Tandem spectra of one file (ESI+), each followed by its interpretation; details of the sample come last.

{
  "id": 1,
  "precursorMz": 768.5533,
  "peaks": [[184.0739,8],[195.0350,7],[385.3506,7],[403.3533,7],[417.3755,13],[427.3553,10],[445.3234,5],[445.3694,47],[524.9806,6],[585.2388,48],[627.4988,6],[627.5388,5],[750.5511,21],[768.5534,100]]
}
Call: Ion formula probably C43H79NO8P+. Another ion of the same compound would help confirm this. Estimated probability 0.53. Observed at 4.9 min.
Fragment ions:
184.0739 C5H15NO4P+
417.3755 C28H49O2+
427.3553 C29H47O2+
445.3694 C29H49O3+
627.5388 C41H71O4+ loss of C2H8NO4P
768.5534 C43H79NO8P+ precursor

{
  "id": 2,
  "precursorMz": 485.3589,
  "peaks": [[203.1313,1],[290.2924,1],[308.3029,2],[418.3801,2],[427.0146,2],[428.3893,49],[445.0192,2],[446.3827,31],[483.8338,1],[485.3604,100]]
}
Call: Ion formula probably C29H50NaO4+. Another ion of the same compound would help confirm this. Observed at 5.0 min.

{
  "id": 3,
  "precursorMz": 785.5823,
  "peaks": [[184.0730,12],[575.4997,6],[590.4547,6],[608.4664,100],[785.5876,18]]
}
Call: Ion formula probably C43H82N2O8P+. Observed at 5.2 min.
Fragment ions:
184.0730 C5H15NO4P+
590.4547 C32H65NO6P+ loss of C11H17NO2
608.4664 C32H67NO7P+ loss of C11H15NO
785.5876 C43H82N2O8P+ precursor

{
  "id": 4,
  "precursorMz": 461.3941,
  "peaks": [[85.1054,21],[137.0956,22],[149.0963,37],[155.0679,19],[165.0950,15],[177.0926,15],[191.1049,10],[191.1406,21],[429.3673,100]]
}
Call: Neutral losses: CH4O to 429.3673. Small ions: 149.0963 C10H13O+. Tentative formulas, best first: C25H53N2O5+ (46% of fragment height). Observed at 5.4 min.

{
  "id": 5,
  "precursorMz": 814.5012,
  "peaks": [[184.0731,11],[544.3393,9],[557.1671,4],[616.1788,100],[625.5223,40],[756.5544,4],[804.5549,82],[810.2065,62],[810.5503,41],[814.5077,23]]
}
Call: Ion formula probably C44H74NNaO9P+. Another ion of the same compound would help confirm this. Much of the strong signal is not assigned to this ion. Observed at 5.5 min.

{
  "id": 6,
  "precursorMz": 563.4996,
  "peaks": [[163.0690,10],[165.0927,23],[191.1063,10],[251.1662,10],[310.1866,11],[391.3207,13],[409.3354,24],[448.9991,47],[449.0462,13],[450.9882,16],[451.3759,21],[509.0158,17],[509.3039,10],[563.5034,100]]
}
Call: Unknown. Observed at 5.5 min.

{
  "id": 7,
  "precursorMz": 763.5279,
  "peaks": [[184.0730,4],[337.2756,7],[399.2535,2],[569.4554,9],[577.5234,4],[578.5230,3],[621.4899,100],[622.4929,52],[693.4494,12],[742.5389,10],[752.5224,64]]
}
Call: Ion formula probably C42H77NaO8P+. Another ion of the same compound would help confirm this. Estimated probability 0.67. Observed at 5.6 min.
Fragment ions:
337.2756 C21H37O3+
621.4899 C41H65O4+ loss of CH12NaO4P
693.4494 C37H67NaO8P+ loss of C5H10

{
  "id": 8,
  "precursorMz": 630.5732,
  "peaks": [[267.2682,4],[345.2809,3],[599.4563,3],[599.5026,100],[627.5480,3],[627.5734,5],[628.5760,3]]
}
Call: Likely inorganic or metal-containing ion. Estimated probability 0.65. Observed at 6.1 min.

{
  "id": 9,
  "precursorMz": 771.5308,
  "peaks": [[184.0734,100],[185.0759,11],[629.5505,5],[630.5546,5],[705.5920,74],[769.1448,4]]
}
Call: Ion formula probably C41H76N2O9P+. Estimated probability 0.59. Observed at 6.1 min.
Possible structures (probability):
SM(d18:2(4E,14Z)/5-iso PGF2VI), CCCC=CCCCCCCCCC=CC(O)C(COP(=O)([O-])OCC[N+](C)(C)C)NC(=O)CC=CCC1C(O)CC(O)C1C=CC(O)CCCCC as [M+H]+: 16%
SM(d16:1/6 keto-PGF1alpha), CCCCCCCCCCCC=CC(O)C(COP(=O)([O-])OCC[N+](C)(C)C)NC(=O)CCCCC(=O)CC1C(O)CC(O)C1C=CC(O)CCCCC as [M+H-H2O]+: 3%
none of these: 81%
Fragment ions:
184.0734 C5H15NO4P+

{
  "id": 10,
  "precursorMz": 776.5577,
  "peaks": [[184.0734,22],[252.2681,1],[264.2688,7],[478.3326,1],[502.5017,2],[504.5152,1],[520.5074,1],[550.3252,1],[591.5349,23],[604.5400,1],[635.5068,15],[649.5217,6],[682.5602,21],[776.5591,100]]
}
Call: Ion formula probably C45H79NO7P+. A better scan would help confirm this. Estimated probability 0.71. Observed at 6.1 min.
Fragment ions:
184.0734 C5H15NO4P+
264.2688 C18H34N+
591.5349 C38H71O4+ loss of C7H8NO3P
635.5068 C42H67O4+ loss of C3H12NO3P
649.5217 C43H69O4+ loss of C2H10NO3P
776.5591 C45H79NO7P+ precursor

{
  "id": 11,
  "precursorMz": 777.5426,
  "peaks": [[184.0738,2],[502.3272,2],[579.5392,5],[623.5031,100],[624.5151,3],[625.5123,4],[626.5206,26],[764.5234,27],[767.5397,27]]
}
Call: Ion formula probably C43H79NaO8P+. Another ion of the same compound would help confirm this. Estimated probability 0.58. Observed at 6.3 min.

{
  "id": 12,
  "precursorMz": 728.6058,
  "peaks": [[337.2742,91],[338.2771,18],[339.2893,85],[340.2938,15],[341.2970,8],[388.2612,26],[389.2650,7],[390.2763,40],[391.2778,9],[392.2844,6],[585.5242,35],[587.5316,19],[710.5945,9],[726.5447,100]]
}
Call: Ion formula probably C42H82NO8+. A better scan would help confirm this. Estimated probability 0.86. Observed at 6.8 min.
Fragment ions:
337.2742 C21H37O3+
339.2893 C21H39O3+
388.2612 C24H36O4+•
390.2763 C24H38O4+•
585.5242 C39H69O3+ loss of C3H13NO5
710.5945 C42H80NO7+ loss of H2O

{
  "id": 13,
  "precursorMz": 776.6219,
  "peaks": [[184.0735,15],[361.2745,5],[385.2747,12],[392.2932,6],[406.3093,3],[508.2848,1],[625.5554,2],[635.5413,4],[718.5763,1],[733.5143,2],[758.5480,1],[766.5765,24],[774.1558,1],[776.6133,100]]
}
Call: Ion formula probably C43H87NO8P+. A better scan would help confirm this. Estimated probability 0.61. Observed at 7.5 min.
Fragment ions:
184.0735 C5H15NO4P+
361.2745 C23H37O3+
385.2747 C25H37O3+
625.5554 C42H73O3+ loss of CH14NO5P
635.5413 C36H76O6P+ loss of C7H11NO2
776.6133 C43H87NO8P+ precursor

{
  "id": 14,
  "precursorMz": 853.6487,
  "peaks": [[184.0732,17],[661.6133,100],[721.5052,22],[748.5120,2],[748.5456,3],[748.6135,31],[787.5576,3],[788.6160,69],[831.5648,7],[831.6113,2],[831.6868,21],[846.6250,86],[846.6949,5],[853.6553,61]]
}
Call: Ion formula probably C49H91NO8P+. Observed at 7.6 min.

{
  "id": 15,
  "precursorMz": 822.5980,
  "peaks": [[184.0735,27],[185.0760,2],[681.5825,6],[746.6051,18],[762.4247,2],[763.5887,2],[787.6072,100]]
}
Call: Ion formula probably C47H85NO8P+. A better scan would help confirm this. Observed at 7.6 min.

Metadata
Source: Rattus norvegicus
Preparation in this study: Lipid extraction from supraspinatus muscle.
Health: rotator cuff tear
Time: 30 days after surgery
Material: supraspinatus muscle
Setting: left shoulder
Title: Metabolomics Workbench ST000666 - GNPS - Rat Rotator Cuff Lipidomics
